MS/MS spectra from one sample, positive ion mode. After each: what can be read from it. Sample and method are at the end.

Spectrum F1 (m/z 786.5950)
- major [>10%]: 311.295 [C20H39O2+] 786.601 [precursor] 312.298
- minor [<10%]: 770.558 [C39H80NO13+] 769.567 [C40H81O13+] 313.295
C40H84NO13+; most likely C40H80O13 as [M+NH4]+. No structure assigned. Estimated probability 0.81. RT = 1995 s.
Ranked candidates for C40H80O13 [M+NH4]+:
- CCCCCCCCCCCCCCCCCC(=O)OCCOCCOCCOCCOCCOCCOCCOCCOCCOCCOCCO: 0.46
- not listed: 0.54

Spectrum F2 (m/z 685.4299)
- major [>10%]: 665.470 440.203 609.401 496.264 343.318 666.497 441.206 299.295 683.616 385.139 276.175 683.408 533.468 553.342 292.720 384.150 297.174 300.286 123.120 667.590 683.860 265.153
Best ion formula, uncertain: C42H63NaO4P+. Another ion of the same compound would help confirm this. RT = 2057 s

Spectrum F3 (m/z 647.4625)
- major [>10%]: 647.463 291.115
- minor [<10%]: 347.179 147.120 292.117 348.181 441.293 105.071 385.233 329.170 133.101 367.154 119.090
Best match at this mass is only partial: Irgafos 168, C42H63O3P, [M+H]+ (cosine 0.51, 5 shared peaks). No formula scored well. RT = 2402 s

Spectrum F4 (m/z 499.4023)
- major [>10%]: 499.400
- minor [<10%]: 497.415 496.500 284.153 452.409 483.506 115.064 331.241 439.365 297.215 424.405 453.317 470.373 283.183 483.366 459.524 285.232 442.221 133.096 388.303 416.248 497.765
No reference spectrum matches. No formula scored well. By mass alone: 133.096 C5H13N2O2+. RT = 2032 s

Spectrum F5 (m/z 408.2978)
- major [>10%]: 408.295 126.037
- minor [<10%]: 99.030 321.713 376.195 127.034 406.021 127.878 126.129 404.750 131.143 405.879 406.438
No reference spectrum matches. No formula scored well. By mass alone: 131.143 C8H19O+, 126.129 C8H16N+. RT = 2093 s

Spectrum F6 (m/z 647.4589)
- major [>10%]: 647.462 [precursor]
- minor [<10%]: 291.114 645.503 347.181 403.237 [C24H36O3P+] 385.224 386.245 329.167 330.178 441.303 348.177 292.109 273.099 644.623 459.307 [C28H44O3P+] 387.283 591.399 [C38H56O3P+] 311.167 535.359 404.239 312.153 592.672
Tentatively Irgafos 168, CC(C)(C)c1ccc(OP(Oc2ccc(C(C)(C)C)cc2C(C)(C)C)Oc2ccc(C(C)(C)C)cc2C(C)(C)C)c(C(C)(C)C)c1 or a related isomer (C42H63O3P, [M+H]+). A better scan would help confirm this. Estimated probability 0.54. RT = 2070 s.
Ranked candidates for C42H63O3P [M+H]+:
- Irgafos 168, CC(C)(C)c1ccc(OP(Oc2ccc(C(C)(C)C)cc2C(C)(C)C)Oc2ccc(C(C)(C)C)cc2C(C)(C)C)c(C(C)(C)C)c1: 0.31
- tris(2,6-ditert-butylphenyl) phosphite, CC(C)(C)c1cccc(C(C)(C)C)c1OP(Oc1c(C(C)(C)C)cccc1C(C)(C)C)Oc1c(C(C)(C)C)cccc1C(C)(C)C: 0.09
- not listed: 0.60

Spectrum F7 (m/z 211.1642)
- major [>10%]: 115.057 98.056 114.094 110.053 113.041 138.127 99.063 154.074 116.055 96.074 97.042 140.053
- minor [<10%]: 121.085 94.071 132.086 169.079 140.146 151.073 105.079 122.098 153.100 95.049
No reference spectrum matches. No formula scored well. By mass alone: 121.085 C5H13O3+. RT = 2447 s

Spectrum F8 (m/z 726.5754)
- major [>10%]: 726.578 [precursor] 709.550 [C38H77O11+] 710.550 [C37H76NO11+]
- minor [<10%]: 459.279 [C20H43O11+] 383.355 339.326 [C22H43O2+] 353.225 711.563 384.358 621.487 111.117 [C8H15+] 309.193 [C14H29O7+] 277.283 314.721 340.323 265.172 441.274 415.277 665.516 273.178 315.236 710.837
Best ion formula, uncertain: C38H80NO11+. Estimated probability 0.84. RT = 1980 s

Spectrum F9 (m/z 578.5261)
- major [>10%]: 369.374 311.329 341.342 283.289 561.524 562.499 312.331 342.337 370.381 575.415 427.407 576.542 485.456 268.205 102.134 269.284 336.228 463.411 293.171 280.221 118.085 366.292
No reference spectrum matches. Formula candidates: C35H68N3O3+, score 0.16. By mass alone: 118.085 C5H12NO2+. RT = 2101 s

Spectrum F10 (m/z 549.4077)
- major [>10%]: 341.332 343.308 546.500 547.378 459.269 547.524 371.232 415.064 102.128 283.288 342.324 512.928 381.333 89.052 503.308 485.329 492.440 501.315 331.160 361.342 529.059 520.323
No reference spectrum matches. No formula scored well. By mass alone: 102.128 C6H16N+. RT = 2099 s

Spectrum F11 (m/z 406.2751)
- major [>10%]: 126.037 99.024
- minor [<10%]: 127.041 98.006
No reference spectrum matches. Formula candidates: C19H40N3O4S+, score 0.27. RT = 1977 s

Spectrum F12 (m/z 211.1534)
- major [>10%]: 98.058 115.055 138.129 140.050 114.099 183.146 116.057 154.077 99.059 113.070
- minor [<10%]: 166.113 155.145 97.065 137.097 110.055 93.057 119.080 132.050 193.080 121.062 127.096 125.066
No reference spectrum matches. No formula scored well. RT = 2512 s

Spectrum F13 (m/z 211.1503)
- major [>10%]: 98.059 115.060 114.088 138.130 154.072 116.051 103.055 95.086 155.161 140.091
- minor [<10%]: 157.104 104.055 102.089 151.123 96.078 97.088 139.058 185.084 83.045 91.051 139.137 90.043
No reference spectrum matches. No formula scored well. By mass alone: 95.086 C7H11+. RT = 2433 s

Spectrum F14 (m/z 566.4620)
- major [>10%]: 311.294 [C20H39O2+] 312.300
- minor [<10%]: 564.561 550.438
Tentatively CCCCCCCCCCCCCCCCCC(=O)OCCOCCOCCOCCOCCOCCO or a related isomer (C30H60O8, [M+NH4]+). Likely class: Fatty Acyls. Estimated probability 0.69. RT = 2013 s.
Ranked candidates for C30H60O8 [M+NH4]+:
- CCCCCCCCCCCCCCCCCC(=O)OCCOCCOCCOCCOCCOCCO: 0.69
- not listed: 0.31

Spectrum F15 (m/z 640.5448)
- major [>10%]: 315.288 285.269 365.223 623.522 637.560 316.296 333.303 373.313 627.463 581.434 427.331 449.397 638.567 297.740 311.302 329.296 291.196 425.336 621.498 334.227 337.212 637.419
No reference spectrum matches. Formula candidates: C40H70N3O3+, score 0.08. Precursor loses NH3 to 623.522. RT = 2035 s

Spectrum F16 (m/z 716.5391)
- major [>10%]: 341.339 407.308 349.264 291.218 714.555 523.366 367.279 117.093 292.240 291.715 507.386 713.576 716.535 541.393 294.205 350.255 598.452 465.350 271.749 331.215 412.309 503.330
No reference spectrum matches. No formula scored well. By mass alone: 117.093 C6H13O2+. RT = 2037 s

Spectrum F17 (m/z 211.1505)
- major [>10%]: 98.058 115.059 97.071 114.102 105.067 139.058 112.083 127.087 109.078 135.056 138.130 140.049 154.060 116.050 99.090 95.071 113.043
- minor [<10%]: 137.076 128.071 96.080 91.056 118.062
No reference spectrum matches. No formula scored well. RT = 2537 s

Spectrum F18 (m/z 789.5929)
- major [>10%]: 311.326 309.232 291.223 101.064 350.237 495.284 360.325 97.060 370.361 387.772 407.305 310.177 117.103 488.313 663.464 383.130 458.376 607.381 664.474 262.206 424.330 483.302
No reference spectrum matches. No formula scored well. By mass alone: 117.103 C5H13N2O+. RT = 2062 s

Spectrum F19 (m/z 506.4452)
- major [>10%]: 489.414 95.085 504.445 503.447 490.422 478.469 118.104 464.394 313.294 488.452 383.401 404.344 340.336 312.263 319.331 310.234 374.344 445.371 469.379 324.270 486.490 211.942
Best ion formula, uncertain: C28H60NO6+. A better scan would help confirm this. RT = 2000 s

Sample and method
Sample origin: Micromonospora aurantiaca
MS platform: micrOTOF-Q II
Preparation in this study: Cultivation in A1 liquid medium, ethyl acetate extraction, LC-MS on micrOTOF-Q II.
Sample metadata: material: culture extract; medium: A1 liquid medium; extract: ethyl acetate
Study: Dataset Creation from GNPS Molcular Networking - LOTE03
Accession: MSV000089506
